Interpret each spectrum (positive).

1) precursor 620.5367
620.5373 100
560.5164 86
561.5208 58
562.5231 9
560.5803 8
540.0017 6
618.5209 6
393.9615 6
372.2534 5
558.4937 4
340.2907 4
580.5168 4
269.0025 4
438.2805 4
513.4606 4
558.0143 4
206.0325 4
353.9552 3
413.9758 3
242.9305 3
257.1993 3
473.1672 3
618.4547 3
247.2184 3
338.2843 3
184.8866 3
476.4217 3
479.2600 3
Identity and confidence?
Reads as inorganic or metal-containing ion. A better scan would help confirm this. Estimated probability 0.78. Retention time: 933 s.

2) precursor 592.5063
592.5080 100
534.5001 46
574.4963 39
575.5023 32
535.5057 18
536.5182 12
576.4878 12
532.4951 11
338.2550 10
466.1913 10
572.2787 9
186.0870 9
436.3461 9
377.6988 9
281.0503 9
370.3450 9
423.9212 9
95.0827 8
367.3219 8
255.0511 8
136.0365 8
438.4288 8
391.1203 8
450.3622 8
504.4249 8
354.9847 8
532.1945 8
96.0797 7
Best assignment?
Neutral losses: H2O to 574.4963. Ranked ion formulas (unconfirmed): C40H66NO2+ 0.87. The first would be C40H65NO2 as [M+H]+. Assuming C40H66NO2+: fragments: 574.4963 C40H64NO+, 536.5182 C38H66N+, 534.5001 C38H64N+, 438.4288 C28H56NO2+, 370.3450 C26H44N+, 96.0797 C6H10N+. Retention time: 934 s.

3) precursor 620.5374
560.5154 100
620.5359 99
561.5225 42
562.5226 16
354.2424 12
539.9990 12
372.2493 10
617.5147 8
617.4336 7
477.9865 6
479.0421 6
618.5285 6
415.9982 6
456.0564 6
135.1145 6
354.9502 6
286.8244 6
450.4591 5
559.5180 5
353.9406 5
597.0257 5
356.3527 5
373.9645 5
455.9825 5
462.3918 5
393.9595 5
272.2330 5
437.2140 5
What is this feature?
Reads as inorganic or metal-containing ion. A better scan would help confirm this. Estimated probability 0.78. Retention time: 930 s.

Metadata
The study covers: Homo sapiens, Rattus norvegicus
Acquired on: maXis
Preparation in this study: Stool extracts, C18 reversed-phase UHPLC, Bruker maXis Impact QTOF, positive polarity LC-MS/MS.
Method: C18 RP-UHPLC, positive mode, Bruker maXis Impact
Material: stool
Project: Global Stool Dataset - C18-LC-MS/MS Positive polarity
Tags: Stool
Repository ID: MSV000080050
